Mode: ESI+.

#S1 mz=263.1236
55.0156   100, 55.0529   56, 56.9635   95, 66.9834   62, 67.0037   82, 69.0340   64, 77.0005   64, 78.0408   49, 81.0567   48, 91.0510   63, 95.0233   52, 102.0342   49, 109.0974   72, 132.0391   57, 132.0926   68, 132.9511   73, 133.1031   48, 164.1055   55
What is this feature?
By mass alone: 102.0342 C7H4N+, 55.0529 C4H7+. Formula: undetermined. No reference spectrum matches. tR 1.9 min.

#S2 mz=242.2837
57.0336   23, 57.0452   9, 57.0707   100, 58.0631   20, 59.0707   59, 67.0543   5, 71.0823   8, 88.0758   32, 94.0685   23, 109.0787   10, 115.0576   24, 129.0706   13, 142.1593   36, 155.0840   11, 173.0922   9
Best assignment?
Composition C16H36N+; not identified further. Much of the strong signal is not assigned to this ion. tR 4.3 min.

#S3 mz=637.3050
57.0703   77 = C4H9+, 83.0496   36 = C5H7O+, 141.0695   11 = C11H9+, 147.1174   26 = C11H15+, 163.0141   16 = C5H8O4P+, 239.0446   9, 283.1042   9, 295.1097   13, 337.0238   100, 338.0275   25, 393.0868   45 = C15H23O8P2+, 394.0900   11, 469.1156   20 = C21H27O8P2+ (loss of C12H24), 525.1779   70 = C25H35O8P2+ (loss of C8H16), 526.1831   15, 581.2409   52 = C29H43O8P2+ (loss of C4H8), 582.2468   26, 583.2437   11
Which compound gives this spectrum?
Ion C33H51O8P2+, likely [M+H]+ of C33H50O8P2; structure open. (p = 0.76). tR 4.2 min.
Candidates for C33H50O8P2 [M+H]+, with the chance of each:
CC(C)(C)c1ccc(OP2(=O)OCC3(CO2)COP(=O)(Oc2ccc(C(C)(C)C)cc2C(C)(C)C)OC3)c(C(C)(C)C)c1, p=0.48
none of these, p=0.52

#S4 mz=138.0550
51.0252   35, 52.0192   34 = C3H2N+ (loss of C4H6O2), 52.0313   35, 53.0400   56 = C4H5+ (loss of C3H3NO2), 55.9350   51, 60.9863   42, 61.9490   26, 65.0399   100 = C5H5+ (loss of C2H3NO2), 66.0350   90 = C4H4N+ (loss of C3H4O2), 67.9357   25, 78.0342   65 = C5H4N+ (loss of C2H4O2), 79.0423   69, 80.0491   38 = C5H6N+ (loss of C2H2O2), 81.0547   30, 82.0318   25, 83.9284   27, 92.0504   63 = C6H6N+ (loss of CH2O2), 93.0573   52
Annotation?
Composition C7H8NO2+; not identified further. Class: Pyridines and derivatives. This scan alone may not settle the call. (p = 0.97). tR 2.1 min.

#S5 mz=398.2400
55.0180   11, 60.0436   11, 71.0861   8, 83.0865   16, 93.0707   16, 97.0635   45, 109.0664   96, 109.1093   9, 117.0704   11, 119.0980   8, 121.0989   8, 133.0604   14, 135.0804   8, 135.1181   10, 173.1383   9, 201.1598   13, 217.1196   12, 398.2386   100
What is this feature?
By mass alone: 173.1383 C7H17N4O+, 135.1181 C10H15+, 117.0704 C9H9+, 93.0707 C7H9+, 83.0865 C6H11+, 71.0861 C5H11+, 60.0436 C2H6NO+, 55.0180 C3H3O+. Formula: undetermined. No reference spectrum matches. tR 4.5 min.

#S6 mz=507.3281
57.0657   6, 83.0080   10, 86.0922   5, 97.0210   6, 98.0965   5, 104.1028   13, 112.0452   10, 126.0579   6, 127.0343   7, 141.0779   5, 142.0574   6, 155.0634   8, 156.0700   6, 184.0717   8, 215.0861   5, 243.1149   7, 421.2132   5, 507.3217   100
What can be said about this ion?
By mass alone: 98.0965 C6H12N+. Formula: undetermined. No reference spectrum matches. tR 3.5 min.

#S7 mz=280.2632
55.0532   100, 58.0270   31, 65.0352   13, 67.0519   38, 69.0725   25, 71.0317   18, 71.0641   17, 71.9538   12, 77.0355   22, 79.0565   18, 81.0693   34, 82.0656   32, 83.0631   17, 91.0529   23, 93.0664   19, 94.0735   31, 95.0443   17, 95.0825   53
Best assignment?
Ion formula probably C18H34NO+. Much of the strong signal is not assigned to this ion. tR 2.9 min.

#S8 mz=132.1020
51.0233   26 = C4H3+ (loss of C2H11NO2), 53.0382   3, 54.9543   3, 55.0166   5 = C3H3O+ (loss of C3H11NO), 56.9401   4, 58.0656   100 = C3H8N+ (loss of C3H6O2), 58.9959   3, 59.0695   27, 60.0688   7, 60.0798   4, 65.0368   7, 66.0425   3, 68.9794   4, 73.0270   7 = C3H5O2+ (loss of C3H9N), 77.0399   8, 89.0377   9, 90.9043   6, 100.9359   4
What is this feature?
Composition C6H14NO2+; not identified further. This scan alone may not settle the call. (p = 0.98). tR 2.2 min.
Candidates, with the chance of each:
Alanine betaine, CC(C(=O)[O-])[N+](C)(C)C as [M+H]+, p=0.26
(2-methoxy-2-oxoethyl)-trimethylazanium, COC(=O)C[N+](C)(C)C as [M]+, p=0.05
Beta-alanine betaine, C[N+](C)(C)CCC(=O)[O-] as [M+H]+, p=0.04
(3-hydroxy-2-oxopropyl)-trimethylazanium, C[N+](C)(C)CC(=O)CO as [M]+, p=0.03
none of these, p=0.62

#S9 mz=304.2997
57.0698   6 = C4H9+, 58.0649   46 = C3H8N+, 65.0402   3, 69.0674   3, 91.0535   100 = C7H7+, 92.0575   15, 105.0497   2, 212.2352   3
Which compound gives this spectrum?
[M]+ of C21H38N; probably Benzododecinium, CCCCCCCCCCCC[N+](C)(C)Cc1ccccc1 or a near isomer. Class: Benzene and substituted derivatives. (p = 0.88). tR 3.4 min.
Candidates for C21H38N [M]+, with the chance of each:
Benzododecinium, CCCCCCCCCCCC[N+](C)(C)Cc1ccccc1, p=0.88
none of these, p=0.12

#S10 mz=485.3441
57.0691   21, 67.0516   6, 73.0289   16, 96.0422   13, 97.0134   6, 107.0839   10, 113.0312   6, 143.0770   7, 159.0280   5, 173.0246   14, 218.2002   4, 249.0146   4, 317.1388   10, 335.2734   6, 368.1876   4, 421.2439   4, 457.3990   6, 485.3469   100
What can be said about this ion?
Ion formula probably C27H49O7+. This ion alone may not settle the call. tR 3.4 min.

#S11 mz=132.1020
51.0232   8 = C4H3+ (loss of C2H11NO2), 54.0328   3, 55.0167   4, 58.0656   100 = C3H8N+ dimethyliminium, 59.0730   23, 60.0799   7 = C3H10N+ protonated trimethylamine, 66.0417   3, 77.0369   9, 79.0528   7 = C6H7+ (loss of 2 H2O + NH3), 88.9350   4, 98.0608   7 = C5H8NO+ (loss of CH6O), 103.0514   2
Which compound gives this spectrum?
[M+H]+ of C6H13NO2; probably Beta-alanine betaine, C[N+](C)(C)CCC(=O)[O-] or a near isomer. Class: Organonitrogen compounds. (p = 0.70). tR 2.9 min.
Candidates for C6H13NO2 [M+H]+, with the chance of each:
Beta-alanine betaine, C[N+](C)(C)CCC(=O)[O-], p=0.70
none of these, p=0.30

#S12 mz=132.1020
58.0653   100 = C3H8N+ dimethyliminium, 59.0692   33, 60.0805   9 = C3H10N+ protonated trimethylamine, 64.9303   2, 73.0284   5 = C3H5O2+ (loss of C3H9N), 77.0393   11, 78.0432   3, 79.0538   6 = C6H7+ (loss of 2 H2O + NH3), 115.0534   5
Identity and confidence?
[M+H]+ of C6H13NO2; probably Beta-alanine betaine, C[N+](C)(C)CCC(=O)[O-] or a near isomer. Class: Organonitrogen compounds. (p = 0.74). tR 4.0 min.
Candidates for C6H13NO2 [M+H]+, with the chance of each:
Beta-alanine betaine, C[N+](C)(C)CCC(=O)[O-], p=0.74
none of these, p=0.26

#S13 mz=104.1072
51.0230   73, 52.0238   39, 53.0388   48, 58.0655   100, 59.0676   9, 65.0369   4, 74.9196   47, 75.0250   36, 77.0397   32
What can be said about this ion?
Composition C5H14NO+; not identified further. This scan alone may not settle the call. tR 3.2 min.

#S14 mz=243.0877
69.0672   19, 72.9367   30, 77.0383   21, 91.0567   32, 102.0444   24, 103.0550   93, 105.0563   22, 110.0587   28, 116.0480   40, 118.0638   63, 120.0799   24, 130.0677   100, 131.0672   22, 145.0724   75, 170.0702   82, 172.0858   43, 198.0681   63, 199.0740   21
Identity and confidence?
Tentatively lumichrome, Cc1cc2nc3[nH]c(=O)[nH]c(=O)c3nc2cc1C (C12H10N4O2, [M+H]+). tR 1.4 min.

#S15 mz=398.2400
55.0542   40 = C4H7+, 58.0747   16, 67.0549   23 = C5H7+, 81.0683   24, 82.0710   19, 83.0469   21 = C3H8NaO+, 83.0860   18 = C6H11+, 86.0941   32, 97.0641   52 = C6H9O+, 109.0646   100 = C7H9O+, 109.0981   19, 125.0928   22 = C6H14NaO+, 126.1284   16 = C8H16N+, 135.1138   28, 145.0975   24, 149.0923   30, 214.1286   19, 398.2400   96 = precursor
Best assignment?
Ion formula probably C21H33N3NaO3+. This ion alone may not settle the call. (p = 0.68). tR 2.8 min.

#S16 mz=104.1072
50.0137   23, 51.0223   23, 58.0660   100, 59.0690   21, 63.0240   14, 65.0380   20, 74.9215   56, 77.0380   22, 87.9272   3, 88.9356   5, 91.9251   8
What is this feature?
Composition C5H14NO+; not identified further. This scan alone may not settle the call. tR 3.9 min.

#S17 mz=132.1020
58.0656   100 = C3H8N+ (loss of C3H6O2), 59.0627   7, 59.0736   13, 60.0834   3, 62.9275   4, 65.0382   10 = C5H5+ (loss of CH9NO2), 77.0416   4, 81.0698   4, 85.9106   4
Best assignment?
Composition C6H14NO2+; not identified further. This scan alone may not settle the call. (p = 0.98). tR 3.3 min.
Candidates, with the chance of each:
Alanine betaine, CC(C(=O)[O-])[N+](C)(C)C as [M+H]+, p=0.30
(2-methoxy-2-oxoethyl)-trimethylazanium, COC(=O)C[N+](C)(C)C as [M]+, p=0.06
Beta-alanine betaine, C[N+](C)(C)CCC(=O)[O-] as [M+H]+, p=0.04
(3-hydroxy-2-oxopropyl)-trimethylazanium, C[N+](C)(C)CC(=O)CO as [M]+, p=0.03
none of these, p=0.57

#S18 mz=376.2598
57.0693   100 = C4H9+ from *C(C)(C)C, 58.0717   7, 69.0681   2, 123.1131   2, 125.0701   12 = C6H9N2O+, 126.0560   3, 191.1140   6, 208.1392   6, 209.1267   13 = C11H17N2O2+ (loss of C10H17NO), 210.1072   3, 218.1331   5, 219.1096   5, 219.1303   3, 220.1341   3, 275.1725   12 = C16H23N2O2+ from *c1cc(NC(=O)C(C)(C)C)cc(NC(=O)C(C)(C)C)c1, 292.1978   7, 302.1871   9 = C17H24N3O2+ (loss of C4H10O)
What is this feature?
[M+H]+ of C21H33N3O3, probably CC(C)(C)C(=O)Nc1cc(NC(=O)C(C)(C)C)cc(NC(=O)C(C)(C)C)c1. Class: Benzene and substituted derivatives. (p = 0.73). tR 2.7 min.
Candidates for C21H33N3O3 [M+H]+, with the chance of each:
CC(C)(C)C(=O)Nc1cc(NC(=O)C(C)(C)C)cc(NC(=O)C(C)(C)C)c1, p=0.73
none of these, p=0.27

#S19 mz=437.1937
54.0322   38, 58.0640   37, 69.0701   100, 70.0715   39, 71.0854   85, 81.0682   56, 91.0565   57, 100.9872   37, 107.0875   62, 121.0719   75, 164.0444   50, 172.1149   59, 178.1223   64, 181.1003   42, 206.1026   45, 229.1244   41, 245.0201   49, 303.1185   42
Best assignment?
By mass alone: 71.0854 C5H11+, 69.0701 C5H9+, 58.0640 C3H8N+. Formula: undetermined. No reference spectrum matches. tR 2.9 min.

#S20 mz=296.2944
53.0381   23 = C4H5+, 55.0535   74 = C4H7+, 56.0503   100 = C3H6N+, 57.0343   18 = C3H5O+, 57.0708   56 = C4H9+, 68.0585   23, 69.0687   44 = C5H9+, 70.0635   18, 79.0528   18 = C6H7+, 82.0679   12, 83.0872   32, 86.0597   20 = C4H8NO+, 91.0513   25, 103.0034   20, 105.0702   14 = C8H9+ (loss of C11H29NO), 120.9721   17, 138.1238   30, 204.1294   15
What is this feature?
Ion formula probably C19H38NO+. (p = 0.53). tR 3.2 min.

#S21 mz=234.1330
55.0166   17 = C3H3O+ (loss of C7H17NO4), 57.0332   100 = C3H5O+ (loss of C7H15NO4), 58.0654   12 = C3H8N+ (loss of C7H12O5), 59.0734   12, 60.0795   21 = C3H10N+ (loss of C7H10O5), 69.0362   12, 70.0658   7 = C4H8N+ (loss of C6H12O5), 73.0284   27 = C3H5O2+ (loss of C7H15NO3), 73.0652   7 = C4H9O+ (loss of C6H11NO4), 74.0319   13, 77.0361   12, 102.0972   6, 104.1075   18 = C5H14NO+ (loss of C5H6O4), 105.0347   6 = C7H5O+ (loss of C3H15NO4), 105.0667   14, 112.1100   5, 119.0875   8, 170.0851   13
Which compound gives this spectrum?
Ion formula probably C10H20NO5+. (p = 0.90). tR 4.3 min.

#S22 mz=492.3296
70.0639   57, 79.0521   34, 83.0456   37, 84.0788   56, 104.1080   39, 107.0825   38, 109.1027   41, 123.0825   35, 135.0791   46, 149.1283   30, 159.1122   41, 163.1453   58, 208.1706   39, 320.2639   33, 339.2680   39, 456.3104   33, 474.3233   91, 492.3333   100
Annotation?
Ion formula probably C28H46NO6+. tR 2.4 min.

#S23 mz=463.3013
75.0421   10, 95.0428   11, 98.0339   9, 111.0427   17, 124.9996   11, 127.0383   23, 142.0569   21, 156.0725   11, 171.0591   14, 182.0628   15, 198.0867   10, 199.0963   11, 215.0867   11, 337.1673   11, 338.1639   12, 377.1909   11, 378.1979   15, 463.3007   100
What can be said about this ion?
Ion formula probably C27H43O6+. This scan alone may not settle the call. tR 3.5 min.

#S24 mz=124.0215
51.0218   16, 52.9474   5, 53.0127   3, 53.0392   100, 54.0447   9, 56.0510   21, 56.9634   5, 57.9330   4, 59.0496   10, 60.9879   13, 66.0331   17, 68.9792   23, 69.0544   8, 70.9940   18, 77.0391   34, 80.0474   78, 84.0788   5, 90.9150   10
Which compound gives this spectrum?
By mass alone: 77.0391 C6H5+. Formula: undetermined. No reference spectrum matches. tR 2.1 min.

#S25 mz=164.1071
53.0368   25, 55.0522   38, 65.0394   21 = C5H5+ (loss of C5H9NO), 66.0462   24, 77.0390   61 = C6H5+ (loss of C4H9NO), 79.0550   85 = C6H7+ (loss of C4H7NO), 80.0507   33 = C5H6N+ (loss of C5H8O), 81.0602   24, 85.0843   26, 91.0538   21 = C7H7+ (loss of C3H7NO), 92.0602   29, 93.0606   22, 105.0541   21, 106.0652   100 = C7H8N+ (loss of C3H6O), 107.0504   26 = C7H7O+ (loss of C3H7N), 107.0709   75, 108.0657   26, 121.0849   44
Identity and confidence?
Ion C10H14NO+, likely [M+H]+ of C10H13NO; structure open. (p = 0.87). tR 2.2 min.

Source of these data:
Species named by the depositors: Marine sponges, algae and tunicates
Study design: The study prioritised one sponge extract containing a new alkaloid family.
Run details: extract: n-BuOH partition of EtOH extract; method: UPLC-QTOF MS/MS, Agilent 6545; material: marine sponge n-BuOH extract
Project: Marine Specimens Lab
Accession: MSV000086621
